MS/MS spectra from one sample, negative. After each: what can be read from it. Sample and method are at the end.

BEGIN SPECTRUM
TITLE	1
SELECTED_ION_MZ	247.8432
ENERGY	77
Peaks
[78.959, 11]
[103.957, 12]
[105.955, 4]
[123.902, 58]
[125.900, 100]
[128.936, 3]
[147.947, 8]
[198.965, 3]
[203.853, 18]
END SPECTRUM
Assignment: Likely inorganic or metal-containing ion. Estimated probability 0.80. RT 820 s.

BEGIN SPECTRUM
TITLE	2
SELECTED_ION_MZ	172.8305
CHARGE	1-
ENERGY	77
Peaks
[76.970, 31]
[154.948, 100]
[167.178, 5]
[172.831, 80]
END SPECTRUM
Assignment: Likely inorganic or metal-containing ion. A better scan would help confirm this. Estimated probability 0.78. RT 819 s.

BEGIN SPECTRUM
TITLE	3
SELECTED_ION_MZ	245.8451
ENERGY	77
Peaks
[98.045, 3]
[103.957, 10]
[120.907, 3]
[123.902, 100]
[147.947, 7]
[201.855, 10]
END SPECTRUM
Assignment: Likely inorganic or metal-containing ion. Estimated probability 0.80. RT 821 s.

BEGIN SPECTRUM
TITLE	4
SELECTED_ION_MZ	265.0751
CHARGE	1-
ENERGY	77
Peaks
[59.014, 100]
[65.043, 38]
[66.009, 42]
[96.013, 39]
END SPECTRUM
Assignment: The ion is C10H17O6S-. A better scan would help confirm this. Some main peaks are unassigned, so the spectrum may be mixed. RT 819 s.

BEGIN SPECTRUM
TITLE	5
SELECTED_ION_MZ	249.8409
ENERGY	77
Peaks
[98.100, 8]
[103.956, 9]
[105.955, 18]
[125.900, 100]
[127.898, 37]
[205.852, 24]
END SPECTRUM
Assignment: Likely inorganic or metal-containing ion. Estimated probability 0.80. RT 823 s.

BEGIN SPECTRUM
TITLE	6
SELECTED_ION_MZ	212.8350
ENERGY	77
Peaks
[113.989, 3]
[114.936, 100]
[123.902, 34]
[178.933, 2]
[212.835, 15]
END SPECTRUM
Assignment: Likely inorganic or metal-containing ion. A better scan would help confirm this. Estimated probability 0.73. RT 821 s.

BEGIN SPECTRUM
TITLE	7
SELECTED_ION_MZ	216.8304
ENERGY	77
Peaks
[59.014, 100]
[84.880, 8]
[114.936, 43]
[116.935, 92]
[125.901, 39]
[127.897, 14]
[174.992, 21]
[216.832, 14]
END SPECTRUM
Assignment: Likely inorganic or metal-containing ion. Estimated probability 0.80. The spectrum may be mixed. RT 823 s.

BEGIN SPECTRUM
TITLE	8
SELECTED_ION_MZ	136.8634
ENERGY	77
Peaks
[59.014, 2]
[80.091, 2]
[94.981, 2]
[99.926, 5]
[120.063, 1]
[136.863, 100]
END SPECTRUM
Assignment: Likely inorganic or metal-containing ion. A better scan would help confirm this. Estimated probability 0.78. RT 821 s.

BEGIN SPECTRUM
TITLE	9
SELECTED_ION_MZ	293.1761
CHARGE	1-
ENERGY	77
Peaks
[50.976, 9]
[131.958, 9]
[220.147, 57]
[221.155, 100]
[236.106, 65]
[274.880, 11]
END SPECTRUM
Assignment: Candidate ion formulas, none certain: C17H25O4- 0.70. RT 825 s.

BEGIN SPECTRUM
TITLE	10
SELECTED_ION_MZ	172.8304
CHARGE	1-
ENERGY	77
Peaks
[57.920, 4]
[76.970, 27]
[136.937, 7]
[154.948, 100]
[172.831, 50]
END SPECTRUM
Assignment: Likely inorganic or metal-containing ion. A better scan would help confirm this. Estimated probability 0.78. The spectrum may be mixed. RT 822 s.

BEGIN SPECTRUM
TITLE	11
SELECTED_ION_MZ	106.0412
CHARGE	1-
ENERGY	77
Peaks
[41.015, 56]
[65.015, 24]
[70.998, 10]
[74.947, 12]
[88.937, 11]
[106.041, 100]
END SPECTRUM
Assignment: Ion C5H4N3-, likely [M-H]- of C5H5N3; structure open. A better scan would help confirm this. Estimated probability 0.81. RT 823 s.
Assigned peaks: m/z 106.041 precursor | m/z 65.015 C3HN2- loss of C2H3N

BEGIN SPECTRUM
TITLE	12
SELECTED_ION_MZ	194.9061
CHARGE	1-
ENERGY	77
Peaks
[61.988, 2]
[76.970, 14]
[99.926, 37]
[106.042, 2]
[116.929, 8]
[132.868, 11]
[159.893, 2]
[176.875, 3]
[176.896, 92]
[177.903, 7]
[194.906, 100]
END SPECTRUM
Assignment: Likely inorganic or metal-containing ion. Estimated probability 0.80. RT 823 s.

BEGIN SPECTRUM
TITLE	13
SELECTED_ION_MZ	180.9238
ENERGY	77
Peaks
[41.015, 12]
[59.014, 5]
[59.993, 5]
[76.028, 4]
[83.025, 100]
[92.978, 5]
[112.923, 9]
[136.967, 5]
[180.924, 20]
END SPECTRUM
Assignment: Unknown. RT 824 s.

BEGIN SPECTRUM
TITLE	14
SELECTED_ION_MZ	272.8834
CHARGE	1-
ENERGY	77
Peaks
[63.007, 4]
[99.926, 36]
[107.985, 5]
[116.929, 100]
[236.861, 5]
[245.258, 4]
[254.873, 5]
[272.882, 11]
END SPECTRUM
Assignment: Likely inorganic or metal-containing ion. A better scan would help confirm this. Estimated probability 0.78. RT 821 s.

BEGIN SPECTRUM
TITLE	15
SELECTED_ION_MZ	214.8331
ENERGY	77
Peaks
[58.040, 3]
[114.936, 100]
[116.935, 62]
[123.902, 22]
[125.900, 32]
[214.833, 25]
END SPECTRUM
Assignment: Likely inorganic or metal-containing ion. Estimated probability 0.80. RT 821 s.

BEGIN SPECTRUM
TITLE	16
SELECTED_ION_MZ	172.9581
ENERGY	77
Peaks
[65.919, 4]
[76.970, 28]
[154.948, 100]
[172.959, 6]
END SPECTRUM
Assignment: Tentative composition C2H5O5S2-. Estimated probability 0.71. The spectrum may be mixed. RT 818 s.
Assigned peaks: m/z 172.959 precursor | m/z 154.948 C2H3O4S2- loss of H2O | m/z 76.970 CHO2S- loss of CH4O3S

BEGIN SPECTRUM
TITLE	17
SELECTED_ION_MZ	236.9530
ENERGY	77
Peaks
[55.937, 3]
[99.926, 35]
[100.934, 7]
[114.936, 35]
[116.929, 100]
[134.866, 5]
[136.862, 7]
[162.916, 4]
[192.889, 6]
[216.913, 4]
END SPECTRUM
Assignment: Likely inorganic or metal-containing ion. A better scan would help confirm this. Estimated probability 0.78. RT 821 s.

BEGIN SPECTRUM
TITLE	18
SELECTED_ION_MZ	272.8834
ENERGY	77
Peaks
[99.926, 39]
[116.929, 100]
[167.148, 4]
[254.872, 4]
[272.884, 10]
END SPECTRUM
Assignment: Likely inorganic or metal-containing ion. A better scan would help confirm this. Estimated probability 0.78. RT 818 s.

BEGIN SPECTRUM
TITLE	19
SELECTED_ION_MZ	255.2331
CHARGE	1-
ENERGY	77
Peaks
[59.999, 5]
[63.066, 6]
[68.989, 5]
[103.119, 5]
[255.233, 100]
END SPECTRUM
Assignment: Tentative composition C16H31O2-. RT 824 s.

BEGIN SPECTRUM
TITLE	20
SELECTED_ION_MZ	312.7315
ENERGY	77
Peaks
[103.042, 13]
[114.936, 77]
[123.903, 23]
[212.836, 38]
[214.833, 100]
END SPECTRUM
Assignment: Likely inorganic or metal-containing ion. Estimated probability 0.80. RT 819 s.

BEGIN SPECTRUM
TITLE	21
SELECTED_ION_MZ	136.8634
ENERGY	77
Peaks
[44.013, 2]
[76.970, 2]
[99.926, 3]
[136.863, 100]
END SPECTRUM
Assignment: Likely inorganic or metal-containing ion. A better scan would help confirm this. Estimated probability 0.78. RT 825 s.

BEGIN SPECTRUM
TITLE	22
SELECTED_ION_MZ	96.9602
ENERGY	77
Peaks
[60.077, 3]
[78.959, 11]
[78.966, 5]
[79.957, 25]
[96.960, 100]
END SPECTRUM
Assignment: Tentative composition HO4S-. May be an in-source fragment. Estimated probability 0.89. RT 821 s.

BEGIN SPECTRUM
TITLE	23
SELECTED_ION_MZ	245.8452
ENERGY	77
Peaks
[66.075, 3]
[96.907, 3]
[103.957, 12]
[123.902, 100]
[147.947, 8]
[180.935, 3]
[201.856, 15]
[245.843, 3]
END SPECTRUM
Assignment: Likely inorganic or metal-containing ion. Estimated probability 0.80. RT 824 s.

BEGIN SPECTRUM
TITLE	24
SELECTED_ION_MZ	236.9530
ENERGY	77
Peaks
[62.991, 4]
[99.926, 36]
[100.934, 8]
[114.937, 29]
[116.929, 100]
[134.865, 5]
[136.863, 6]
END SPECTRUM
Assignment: Likely inorganic or metal-containing ion. A better scan would help confirm this. Estimated probability 0.78. RT 824 s.

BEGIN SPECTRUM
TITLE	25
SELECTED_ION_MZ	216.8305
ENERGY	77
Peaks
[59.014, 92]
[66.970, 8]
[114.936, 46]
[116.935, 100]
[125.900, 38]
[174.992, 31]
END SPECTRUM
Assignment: Likely inorganic or metal-containing ion. Estimated probability 0.80. RT 820 s.

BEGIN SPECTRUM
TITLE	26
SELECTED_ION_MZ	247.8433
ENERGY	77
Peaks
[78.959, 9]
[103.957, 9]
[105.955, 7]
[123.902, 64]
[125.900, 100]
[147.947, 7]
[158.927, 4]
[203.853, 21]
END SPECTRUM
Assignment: Likely inorganic or metal-containing ion. Estimated probability 0.80. RT 824 s.

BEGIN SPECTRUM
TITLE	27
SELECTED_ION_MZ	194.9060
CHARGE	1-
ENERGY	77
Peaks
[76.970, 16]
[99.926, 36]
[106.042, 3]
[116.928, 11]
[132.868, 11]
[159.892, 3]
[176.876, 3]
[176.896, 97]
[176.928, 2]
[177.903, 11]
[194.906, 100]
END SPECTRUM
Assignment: Likely inorganic or metal-containing ion. Estimated probability 0.80. RT 820 s.

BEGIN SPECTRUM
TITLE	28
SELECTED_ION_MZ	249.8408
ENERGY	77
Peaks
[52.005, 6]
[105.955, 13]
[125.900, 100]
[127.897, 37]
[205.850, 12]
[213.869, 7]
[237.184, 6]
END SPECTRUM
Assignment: Likely inorganic or metal-containing ion. Estimated probability 0.80. RT 819 s.

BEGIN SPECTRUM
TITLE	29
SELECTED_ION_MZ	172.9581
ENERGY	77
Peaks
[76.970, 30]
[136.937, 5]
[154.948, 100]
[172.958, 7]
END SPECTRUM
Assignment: Tentative composition C2H5O5S2-. A better scan would help confirm this. Estimated probability 0.89. The spectrum may be mixed. RT 822 s.
Assigned peaks: m/z 172.958 precursor | m/z 154.948 C2H3O4S2- loss of H2O | m/z 136.937 C2HO3S2- loss of 2 H2O | m/z 76.970 CHO2S- loss of CH4O3S

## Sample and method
MS platform: Thermo Orbitrap Exploris 240
Run type: blank
This injection: material: Bacterial cells
Title: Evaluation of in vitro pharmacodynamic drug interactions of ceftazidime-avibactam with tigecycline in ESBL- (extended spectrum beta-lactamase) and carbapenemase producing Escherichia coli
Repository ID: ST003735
